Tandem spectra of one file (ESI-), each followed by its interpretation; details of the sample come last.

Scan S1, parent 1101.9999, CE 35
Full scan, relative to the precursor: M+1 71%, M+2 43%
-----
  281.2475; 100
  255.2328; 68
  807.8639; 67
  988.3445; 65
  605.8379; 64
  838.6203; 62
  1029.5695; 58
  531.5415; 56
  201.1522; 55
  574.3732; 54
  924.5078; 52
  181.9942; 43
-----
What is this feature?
Ion formula probably C70H133O8-. Retention time: 473 s.

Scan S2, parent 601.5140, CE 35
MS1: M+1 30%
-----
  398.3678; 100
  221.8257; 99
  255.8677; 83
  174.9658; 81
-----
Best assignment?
Reads as inorganic or metal-containing ion. Confidence 0.65. Retention time: 492 s.

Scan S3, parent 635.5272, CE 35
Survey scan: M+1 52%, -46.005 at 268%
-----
  307.2629; 100 = C20H35O2-
  589.5184; 80 = C38H69O4- (loss of CH2O2)
  281.2476; 18 = C18H33O2-
  299.2579; 17 = C18H35O3-
  309.2798; 9 = C20H37O2-
  550.5170; 7
  84.0087; 5
  82.0114; 4
-----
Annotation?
Ion formula probably C39H71O6-. This ion alone may not settle the call. Confidence 0.85. Retention time: 490 s.

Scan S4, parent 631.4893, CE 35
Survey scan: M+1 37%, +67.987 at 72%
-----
  281.2473; 100
  631.4897; 93 = C37H68NaO6- (precursor)
  563.5025; 23
  299.2576; 16 = C18H35O3-
-----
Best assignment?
Ion C37H68NaO6-, likely [M-H+HCOONa]- of C36H68O4; structure open. This ion alone may not settle the call. Confidence 0.87. Retention time: 473 s.

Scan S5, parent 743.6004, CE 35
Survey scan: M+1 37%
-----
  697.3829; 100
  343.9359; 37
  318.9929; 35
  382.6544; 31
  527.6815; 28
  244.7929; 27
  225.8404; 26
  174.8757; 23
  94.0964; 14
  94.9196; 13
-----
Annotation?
Ion formula probably C42H84N2O6P-. This ion alone may not settle the call. Much of the strong signal is not assigned to this ion. Retention time: 498 s.

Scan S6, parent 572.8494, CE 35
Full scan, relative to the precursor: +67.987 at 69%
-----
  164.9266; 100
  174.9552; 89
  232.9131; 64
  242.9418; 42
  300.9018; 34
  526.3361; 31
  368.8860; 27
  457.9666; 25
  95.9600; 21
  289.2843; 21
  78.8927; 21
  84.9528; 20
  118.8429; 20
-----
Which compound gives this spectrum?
Reads as inorganic or metal-containing ion. Confidence 0.80. Retention time: 491 s.

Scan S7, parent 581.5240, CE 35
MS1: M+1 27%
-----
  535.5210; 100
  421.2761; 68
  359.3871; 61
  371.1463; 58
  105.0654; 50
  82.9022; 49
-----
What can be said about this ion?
Ion formula probably C35H69N2O4-. Retention time: 485 s.

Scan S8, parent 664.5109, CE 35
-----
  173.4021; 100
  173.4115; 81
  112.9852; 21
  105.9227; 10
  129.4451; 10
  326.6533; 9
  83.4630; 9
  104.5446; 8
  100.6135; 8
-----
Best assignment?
Ion formula probably C37H71NNaO7-. This ion alone may not settle the call. Much of the strong signal is not assigned to this ion. Retention time: 494 s.

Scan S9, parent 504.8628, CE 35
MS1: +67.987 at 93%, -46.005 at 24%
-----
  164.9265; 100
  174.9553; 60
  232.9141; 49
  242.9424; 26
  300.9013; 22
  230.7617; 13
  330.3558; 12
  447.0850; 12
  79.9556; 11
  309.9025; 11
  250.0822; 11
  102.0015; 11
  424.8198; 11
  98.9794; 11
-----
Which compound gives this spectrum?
Reads as inorganic or metal-containing ion. Confidence 0.80. Retention time: 487 s.

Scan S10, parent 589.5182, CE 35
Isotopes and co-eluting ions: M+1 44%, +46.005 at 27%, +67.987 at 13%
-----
  307.2629; 100 = C20H35O2-
  589.5182; 74 = C38H69O4- (precursor)
  281.2473; 22 = C18H33O2-
  299.2577; 16 = C18H35O3-
  248.9591; 11
  112.9849; 10
  180.9724; 5
  320.1347; 5
  227.1242; 4
-----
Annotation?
Ion formula C38H69O4-; adduct and structure open. Class: Fatty Acyls. This scan alone may not settle the call. Confidence 0.98. Retention time: 489 s.

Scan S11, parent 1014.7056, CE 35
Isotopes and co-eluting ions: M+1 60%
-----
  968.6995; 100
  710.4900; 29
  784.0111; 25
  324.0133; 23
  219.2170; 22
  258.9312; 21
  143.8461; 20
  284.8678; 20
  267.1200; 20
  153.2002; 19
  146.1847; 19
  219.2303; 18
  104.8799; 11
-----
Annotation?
Ion formula probably C59H101NO10P-. This scan alone may not settle the call. Much of the strong signal is not assigned to this ion. Retention time: 499 s.

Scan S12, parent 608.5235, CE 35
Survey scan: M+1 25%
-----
  281.2473; 100 = C18H33O2-
  563.5032; 81 = C36H67O4- (loss of CH3NO)
  299.2578; 15 = C18H35O3-
-----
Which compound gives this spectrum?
Ion formula C37H70NO5-; adduct and structure open. This scan alone may not settle the call. Confidence 0.98. Retention time: 477 s.

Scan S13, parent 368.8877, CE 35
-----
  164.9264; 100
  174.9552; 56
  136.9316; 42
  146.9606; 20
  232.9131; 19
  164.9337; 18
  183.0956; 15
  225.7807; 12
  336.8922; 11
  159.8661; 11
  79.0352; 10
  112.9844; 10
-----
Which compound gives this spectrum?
Reads as inorganic or metal-containing ion. Confidence 0.80. The spectrum may be mixed. Retention time: 499 s.

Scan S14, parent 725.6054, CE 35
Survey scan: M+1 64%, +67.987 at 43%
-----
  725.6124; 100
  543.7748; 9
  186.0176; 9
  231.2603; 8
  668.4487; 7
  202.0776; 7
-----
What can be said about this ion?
Ion formula probably C47H81O5-. This scan alone may not settle the call. Retention time: 502 s.

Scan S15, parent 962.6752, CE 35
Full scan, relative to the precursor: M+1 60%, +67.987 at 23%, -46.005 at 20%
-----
  916.6696; 100 = C50H94NO13- (loss of CH2O2)
  958.3087; 17
  866.7558; 15
  647.3212; 15
  231.0639; 13 = C13H11O4-
  527.8390; 13
  185.7734; 13
  448.2098; 12 = C27H30NO5-
  184.0521; 11
  110.1156; 9
  111.9582; 8
  119.8410; 8
  96.9359; 7
-----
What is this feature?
Ion formula probably C51H96NO15-. This scan alone may not settle the call. Confidence 0.74. Retention time: 495 s.

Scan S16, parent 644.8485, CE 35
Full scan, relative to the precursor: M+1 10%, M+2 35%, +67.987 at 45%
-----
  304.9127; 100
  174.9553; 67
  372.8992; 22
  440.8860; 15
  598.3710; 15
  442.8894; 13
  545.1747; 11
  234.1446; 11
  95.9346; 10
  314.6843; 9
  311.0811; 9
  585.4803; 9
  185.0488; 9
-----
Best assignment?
Reads as inorganic or metal-containing ion. Confidence 0.80. Retention time: 494 s.

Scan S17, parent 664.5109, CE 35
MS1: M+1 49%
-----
  112.9850; 100 = C2H2NaO4-
  143.1179; 12
  143.9766; 11
  263.2977; 11
  422.1162; 11
  558.9658; 10
  512.6758; 10
  320.3653; 10
  375.9953; 10
  157.0298; 10
  125.1120; 10
  295.2253; 9
-----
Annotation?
Ion formula probably C37H71NNaO7-. This ion alone may not settle the call. Confidence 0.89. Retention time: 492 s.

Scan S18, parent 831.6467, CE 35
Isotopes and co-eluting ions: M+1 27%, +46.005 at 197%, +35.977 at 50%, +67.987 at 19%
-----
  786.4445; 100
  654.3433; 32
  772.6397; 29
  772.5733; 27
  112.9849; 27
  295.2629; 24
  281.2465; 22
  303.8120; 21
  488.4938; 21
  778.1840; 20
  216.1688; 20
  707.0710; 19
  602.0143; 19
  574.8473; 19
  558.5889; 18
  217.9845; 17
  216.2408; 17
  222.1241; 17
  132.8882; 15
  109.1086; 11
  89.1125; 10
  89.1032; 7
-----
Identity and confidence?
Ion formula probably C46H90N2O8P-. The selected precursor is its M+2 isotope peak. Retention time: 497 s.

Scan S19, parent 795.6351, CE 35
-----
  743.6042; 100 = C42H84N2O6P- (loss of C4H4)
  682.3309; 53
  394.6979; 48
  208.1939; 47
  189.0077; 46 = C5H6N2O4P-
  161.9104; 42
  148.9042; 40
  208.9965; 37 = C4H6N2O6P-
  115.0424; 31
  102.9384; 30
  104.0446; 27
-----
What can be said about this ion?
Ion formula probably C46H88N2O6P-. This ion alone may not settle the call. Confidence 0.80. The spectrum may be mixed. Retention time: 500 s.

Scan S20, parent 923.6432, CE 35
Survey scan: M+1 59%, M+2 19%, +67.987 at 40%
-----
  112.9849; 100 = C2H2NaO4-
  795.6348; 97
  745.3921; 13
  190.0682; 11 = C5H13NNaO5-
  294.1801; 11
  427.4884; 11
  386.1095; 10
  104.0960; 6
  97.0649; 6 = C6H9O-
-----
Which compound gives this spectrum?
Ion formula probably C49H93N2NaO10P-. This ion alone may not settle the call. Confidence 0.82. Retention time: 501 s.

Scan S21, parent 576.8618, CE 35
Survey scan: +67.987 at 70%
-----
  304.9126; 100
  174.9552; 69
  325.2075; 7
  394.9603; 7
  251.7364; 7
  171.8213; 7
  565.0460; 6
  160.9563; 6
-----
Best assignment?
Reads as inorganic or metal-containing ion. Confidence 0.65. Retention time: 501 s.

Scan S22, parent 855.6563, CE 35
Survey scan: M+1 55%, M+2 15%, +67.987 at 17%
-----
  795.6356; 100 = C46H88N2O6P- (loss of C2H4O2)
  168.0423; 13 = C4H11NO4P-
-----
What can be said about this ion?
Ion formula probably C48H92N2O8P-. This scan alone may not settle the call. Confidence 0.83. Retention time: 500 s.

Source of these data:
Organism: Homo sapiens
MS platform: Obitrap ID-X Tribrid
Material: tibial bone
Method: HILIC, negative ESI, metabolomics
Decomposition stage: Skeletonised
Time: 790 days post-mortem
Clinical group: deceased body donor
Project: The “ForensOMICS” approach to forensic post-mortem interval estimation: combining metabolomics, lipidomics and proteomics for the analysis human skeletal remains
